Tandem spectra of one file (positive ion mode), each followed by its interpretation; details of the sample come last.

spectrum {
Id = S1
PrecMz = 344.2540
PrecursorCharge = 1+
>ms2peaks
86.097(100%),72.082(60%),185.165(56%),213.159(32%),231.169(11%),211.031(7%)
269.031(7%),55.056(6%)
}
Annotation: [M+H]+ of C17H33N3O4; a weak lead is Val-Leu-Ile, CCC(C)C(NC(=O)C(CC(C)C)NC(=O)C(N)C(C)C)C(=O)O or something close to it. Likely class: Polypeptides. (p = 0.52). RT 11.3 min.
Chance of each structure for C17H33N3O4 [M+H]+: Val-Ile-Ile, CCC(C)C(NC(=O)C(NC(=O)C(N)C(C)C)C(C)CC)C(=O)O: 0.06 | Val-Ile-Leu, CCC(C)C(NC(=O)C(N)C(C)C)C(=O)NC(CC(C)C)C(=O)O: 0.04 | Val-Leu-Ile, CCC(C)C(NC(=O)C(CC(C)C)NC(=O)C(N)C(C)C)C(=O)O: 0.03 | none of these: 0.87
Peaks: 72.082 C4H10N+ | 86.097 C5H12N+ | 185.165 C10H21N2O+

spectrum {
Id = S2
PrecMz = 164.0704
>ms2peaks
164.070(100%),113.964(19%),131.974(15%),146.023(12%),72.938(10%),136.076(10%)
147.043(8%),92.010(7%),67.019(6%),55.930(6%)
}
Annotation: Likely formula C9H9NO2 ([M+H]+, ion C9H10NO2+). RT 6.9 min.

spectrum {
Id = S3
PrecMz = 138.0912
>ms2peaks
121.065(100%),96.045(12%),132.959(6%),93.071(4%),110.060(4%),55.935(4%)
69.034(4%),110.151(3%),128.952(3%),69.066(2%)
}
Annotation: Tentatively Tyramine, NCCc1ccc(O)cc1 (C8H11NO, [M+H]+). (p = 0.59). RT 2.9 min.
Chance of each structure for C8H11NO [M+H]+: Tyramine, NCCc1ccc(O)cc1: 0.59 | m-Tyramine, NCCc1cccc(O)c1: 0.04 | none of these: 0.37
Peaks: 96.045 C5H6NO+ (loss of C3H6) | 121.065 C8H9O+ (loss of NH3)

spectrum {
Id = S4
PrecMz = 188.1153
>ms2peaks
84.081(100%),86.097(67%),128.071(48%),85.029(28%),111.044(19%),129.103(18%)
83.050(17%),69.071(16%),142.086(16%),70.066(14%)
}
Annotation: Small ions: 129.103 C6H13N2O+, 128.071 C6H10NO2+, 86.097 C5H12N+, 84.081 C5H10N+. RT 2.0 min.

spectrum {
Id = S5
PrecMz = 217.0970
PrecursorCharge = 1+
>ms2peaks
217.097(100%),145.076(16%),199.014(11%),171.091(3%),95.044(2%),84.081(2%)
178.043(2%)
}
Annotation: Likely formula C12H12N2O2 ([M+H]+, ion C12H13N2O2+). RT 5.0 min.

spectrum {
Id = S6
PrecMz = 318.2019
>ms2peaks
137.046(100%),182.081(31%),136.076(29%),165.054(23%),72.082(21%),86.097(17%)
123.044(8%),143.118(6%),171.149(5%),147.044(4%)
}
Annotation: Best ion formula, uncertain: C14H28N3O5+. The call may need more than this one scan. (p = 0.77). RT 2.3 min.
Peaks: 72.082 C4H10N+ | 86.097 C5H12N+ | 123.044 C7H7O2+ | 136.076 C8H10NO+ | 137.046 C4H9O5+ | 143.118 C7H15N2O+ | 147.044 C9H7O2+ | 165.054 C9H9O3+ | 171.149 C9H19N2O+

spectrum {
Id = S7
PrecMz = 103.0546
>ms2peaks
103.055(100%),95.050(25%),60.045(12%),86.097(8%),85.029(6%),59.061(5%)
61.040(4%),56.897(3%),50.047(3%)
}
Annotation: Not annotated. RT 5.1 min.

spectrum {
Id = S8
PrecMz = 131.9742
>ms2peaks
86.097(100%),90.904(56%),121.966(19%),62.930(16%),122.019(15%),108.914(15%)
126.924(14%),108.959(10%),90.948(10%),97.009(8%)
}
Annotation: Unknown. RT 10.7 min.

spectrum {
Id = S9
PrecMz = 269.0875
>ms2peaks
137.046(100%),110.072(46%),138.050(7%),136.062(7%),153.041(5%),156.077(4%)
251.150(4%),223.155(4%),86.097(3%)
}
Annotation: [M+H]+ of C10H12N4O5, probably Inosine, O=c1nc[nH]c2c1ncn2C1OC(CO)C(O)C1O. Likely class: Purine nucleosides. (p = 0.84). RT 2.3 min.
Chance of each structure for C10H12N4O5 [M+H]+: Inosine, O=c1nc[nH]c2c1ncn2C1OC(CO)C(O)C1O: 0.84 | Allopurinol riboside, OCC1OC(n2ncc3c(O)ncnc32)C(O)C1O: 0.07 | none of these: 0.09
Peaks: 110.072 C5H8N3+ | 136.062 C4H10NO4+ | 137.046 C5H5N4O+ (piece *n1cnc2c(=O)nc[nH]c21) | 153.041 C5H5N4O2+ | 156.077 C6H10N3O2+

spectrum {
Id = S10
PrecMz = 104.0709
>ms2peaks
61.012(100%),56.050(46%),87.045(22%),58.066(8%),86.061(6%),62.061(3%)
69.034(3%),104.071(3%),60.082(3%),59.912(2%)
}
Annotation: Likely formula C4H9NO2 ([M+H]+, ion C4H10NO2+). RT 2.4 min.

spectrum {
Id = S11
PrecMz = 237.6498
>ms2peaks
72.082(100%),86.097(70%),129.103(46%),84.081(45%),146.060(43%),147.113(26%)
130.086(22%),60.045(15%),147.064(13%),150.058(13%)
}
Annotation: No confident match or formula. RT 2.3 min.

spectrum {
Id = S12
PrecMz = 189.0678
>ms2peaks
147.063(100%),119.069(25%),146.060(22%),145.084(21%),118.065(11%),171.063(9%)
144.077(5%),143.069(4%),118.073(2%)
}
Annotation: Small ions: 118.065 C8H8N+. RT 5.9 min.

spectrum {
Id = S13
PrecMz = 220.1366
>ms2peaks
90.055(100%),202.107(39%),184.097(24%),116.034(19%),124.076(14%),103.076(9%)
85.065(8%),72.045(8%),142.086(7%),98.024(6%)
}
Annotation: Best ion formula, uncertain: C9H19N2O4+. The selected precursor is its M+1 isotope peak. (p = 0.67). RT 4.4 min.

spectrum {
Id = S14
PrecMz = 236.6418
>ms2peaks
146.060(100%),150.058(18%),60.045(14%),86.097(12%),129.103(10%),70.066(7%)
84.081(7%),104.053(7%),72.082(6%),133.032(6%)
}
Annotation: Not annotated. RT 2.3 min.

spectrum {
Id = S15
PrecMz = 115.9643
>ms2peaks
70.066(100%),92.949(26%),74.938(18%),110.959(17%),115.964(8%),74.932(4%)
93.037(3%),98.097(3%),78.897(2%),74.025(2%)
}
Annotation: Likely inorganic or metal-containing ion. (p = 0.80). RT 5.0 min.

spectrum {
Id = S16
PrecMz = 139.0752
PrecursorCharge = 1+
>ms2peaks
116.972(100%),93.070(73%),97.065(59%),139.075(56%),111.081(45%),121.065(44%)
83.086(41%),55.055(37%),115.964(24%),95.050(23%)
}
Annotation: Composition C8H11O2+; not identified further. (p = 1.00). RT 10.4 min.
Peaks: 55.055 C4H7+ (loss of C4H4O2) | 83.086 C6H11+ (loss of C2O2) | 93.070 C7H9+ (loss of CH2O2) | 95.050 C6H7O+ (loss of C2H4O) | 97.065 C6H9O+ (loss of C2H2O) | 111.081 C7H11O+ (loss of CO) | 121.065 C8H9O+ (loss of H2O) | 139.075 precursor

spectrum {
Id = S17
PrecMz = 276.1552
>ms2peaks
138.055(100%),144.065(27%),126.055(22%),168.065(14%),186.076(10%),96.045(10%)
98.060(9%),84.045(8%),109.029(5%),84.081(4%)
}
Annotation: Likely formula C11H21N3O5 ([M+H]+, ion C11H22N3O5+). Likely class: Carboxylic acids and derivatives. This scan alone may not settle the call. (p = 0.88). RT 2.2 min.
Chance of each structure for C11H21N3O5 [M+H]+: lysylglutamic acid, NCCCCC(N)C(=O)NC(CCC(=O)O)C(=O)O: 0.43 | gamma-Glutamyllysine, NCCCCC(NC(=O)CCC(N)C(=O)O)C(=O)O: 0.03 | none of these: 0.54
Peaks: 84.045 C4H6NO+ | 84.081 C5H10N+ | 96.045 C5H6NO+ | 98.060 C5H8NO+ | 109.029 C6H5O2+ | 126.055 C6H8NO2+ | 138.055 C7H8NO2+ | 144.065 C6H10NO3+ | 168.065 C8H10NO3+ | 186.076 C8H12NO4+ (loss of C3H10N2O)

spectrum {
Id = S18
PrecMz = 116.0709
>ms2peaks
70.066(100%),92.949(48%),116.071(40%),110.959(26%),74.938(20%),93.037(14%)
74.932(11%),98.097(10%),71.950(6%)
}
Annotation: Best structure, with high confidence: Proline, O=C(O)C1CCCN1 (C5H9NO2, [M+H]+). RT 6.4 min.

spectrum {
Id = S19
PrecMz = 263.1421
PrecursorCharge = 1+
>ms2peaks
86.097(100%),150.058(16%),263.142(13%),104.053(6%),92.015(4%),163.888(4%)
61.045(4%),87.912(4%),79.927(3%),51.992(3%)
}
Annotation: Likely formula C11H22N2O3S ([M+H]+, ion C11H23N2O3S+). Likely class: Carboxylic acids and derivatives. (p = 0.88). RT 6.2 min.
Chance of each structure for C11H22N2O3S [M+H]+: Leu-met, CSCCC(NC(=O)C(N)CC(C)C)C(=O)O: 0.17 | H-Ile-Met-OH, CCC(C)C(N)C(=O)NC(CCSC)C(=O)O: 0.07 | none of these: 0.76
Peaks: 86.097 C5H12N+ | 104.053 C4H10NS+ | 150.058 C5H12NO2S+ | 263.142 precursor

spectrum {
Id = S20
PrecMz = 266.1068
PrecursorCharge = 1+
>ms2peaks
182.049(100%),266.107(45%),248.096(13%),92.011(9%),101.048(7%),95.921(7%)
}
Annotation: Tentatively CSc1nc(NCC=C(C)CO)c2[nH]cnc2n1 (C11H15N5OS, [M+H]+). (p = 0.66). RT 11.4 min.
Chance of each structure for C11H15N5OS [M+H]+: CSc1nc(NCC=C(C)CO)c2[nH]cnc2n1: 0.66 | none of these: 0.34
Peaks: 182.049 C6H8N5S+ (loss of C5H8O) | 248.096 C11H14N5S+ (loss of H2O) | 266.107 precursor

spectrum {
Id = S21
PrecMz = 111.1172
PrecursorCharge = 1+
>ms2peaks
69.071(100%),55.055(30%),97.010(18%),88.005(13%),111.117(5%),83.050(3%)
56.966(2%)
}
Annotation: Mass differences fit C3H6 to 69.071, C4H8 to 55.055. RT 9.0 min.

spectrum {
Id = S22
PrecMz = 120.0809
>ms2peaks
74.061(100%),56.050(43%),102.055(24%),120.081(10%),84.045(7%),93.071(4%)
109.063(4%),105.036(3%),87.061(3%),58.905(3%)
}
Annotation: Composition C8H10N+; not identified further. May be an in-source fragment. Much of the strong signal is not assigned to this ion. RT 2.4 min.

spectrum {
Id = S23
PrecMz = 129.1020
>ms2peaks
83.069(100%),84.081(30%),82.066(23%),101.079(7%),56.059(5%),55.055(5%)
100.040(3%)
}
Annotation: Likely formula C6H12N2O ([M+H]+, ion C6H13N2O+). RT 2.2 min.

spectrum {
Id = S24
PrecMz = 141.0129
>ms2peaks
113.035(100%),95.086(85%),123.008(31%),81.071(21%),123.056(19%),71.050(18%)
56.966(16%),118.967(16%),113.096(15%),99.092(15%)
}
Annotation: No confident match or formula. RT 2.2 min.

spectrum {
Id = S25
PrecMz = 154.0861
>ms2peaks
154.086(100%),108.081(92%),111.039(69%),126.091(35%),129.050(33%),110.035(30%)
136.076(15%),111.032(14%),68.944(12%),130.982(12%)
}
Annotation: Composition C8H12NO2+; not identified further. RT 2.6 min.

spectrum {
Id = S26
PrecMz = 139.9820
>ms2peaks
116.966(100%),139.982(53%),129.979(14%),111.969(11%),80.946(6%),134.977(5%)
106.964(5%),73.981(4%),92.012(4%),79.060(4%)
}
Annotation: Likely inorganic or metal-containing ion. (p = 0.65). RT 5.2 min.

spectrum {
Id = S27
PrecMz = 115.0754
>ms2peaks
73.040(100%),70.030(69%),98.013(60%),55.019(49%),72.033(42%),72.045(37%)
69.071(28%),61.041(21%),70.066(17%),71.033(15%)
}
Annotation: Mass differences fit CH2O2 to 69.071. Small ions: 70.066 C4H8N+. RT 2.2 min.

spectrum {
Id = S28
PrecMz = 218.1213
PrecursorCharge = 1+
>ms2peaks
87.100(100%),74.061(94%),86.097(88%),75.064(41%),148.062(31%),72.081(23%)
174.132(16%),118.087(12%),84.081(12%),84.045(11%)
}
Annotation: Composition C9H17N2O4+; not identified further. Likely class: Carboxylic acids and derivatives. The selected precursor is its M+1 isotope peak. (p = 0.98). RT 2.3 min.

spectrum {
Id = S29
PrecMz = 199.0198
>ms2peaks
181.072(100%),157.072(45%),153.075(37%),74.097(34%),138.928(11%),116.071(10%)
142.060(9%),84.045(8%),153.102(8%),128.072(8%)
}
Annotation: Small ions: 84.045 C4H6NO+. RT 2.2 min.

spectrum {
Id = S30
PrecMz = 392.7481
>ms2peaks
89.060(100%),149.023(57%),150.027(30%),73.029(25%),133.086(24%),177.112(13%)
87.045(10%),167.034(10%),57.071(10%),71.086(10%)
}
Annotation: Small ions: 149.023 C8H5O3+, 133.086 C6H13O3+, 89.060 C4H9O2+, 73.029 C3H5O2+. RT 13.0 min.

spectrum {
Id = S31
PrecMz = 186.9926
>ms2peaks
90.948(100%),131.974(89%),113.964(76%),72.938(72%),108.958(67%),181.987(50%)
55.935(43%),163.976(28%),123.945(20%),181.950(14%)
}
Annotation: Likely inorganic or metal-containing ion. (p = 0.80). RT 4.3 min.

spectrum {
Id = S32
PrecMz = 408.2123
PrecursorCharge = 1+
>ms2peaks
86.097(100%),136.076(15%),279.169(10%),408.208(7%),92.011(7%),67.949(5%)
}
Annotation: Likely formula C20H29N3O6 ([M+H]+, ion C20H30N3O6+). Likely class: Carboxylic acids and derivatives. This scan alone may not settle the call. (p = 0.93). RT 11.7 min.
Chance of each structure for C20H29N3O6 [M+H]+: CC(C)CC(NC(=O)CCC(N)C(=O)O)C(=O)NC(Cc1ccccc1)C(=O)O (in silico): 0.18 | CCC(C)C(NC(=O)CCC(N)C(=O)O)C(=O)NC(Cc1ccccc1)C(=O)O: 0.11 | none of these: 0.71
Peaks: 86.097 C5H12N+ | 136.076 C8H10NO+

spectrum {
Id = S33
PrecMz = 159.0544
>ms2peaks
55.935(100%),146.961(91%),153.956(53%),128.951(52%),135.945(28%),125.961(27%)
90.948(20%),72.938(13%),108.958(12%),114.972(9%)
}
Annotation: Likely inorganic or metal-containing ion. (p = 0.80). RT 4.6 min.

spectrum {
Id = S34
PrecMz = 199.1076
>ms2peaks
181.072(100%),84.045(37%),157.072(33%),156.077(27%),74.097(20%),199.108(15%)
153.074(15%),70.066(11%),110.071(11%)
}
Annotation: Composition C9H15N2O3+; not identified further. This scan alone may not settle the call. RT 2.2 min.

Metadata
Acquired on: Q Exactive
Sample: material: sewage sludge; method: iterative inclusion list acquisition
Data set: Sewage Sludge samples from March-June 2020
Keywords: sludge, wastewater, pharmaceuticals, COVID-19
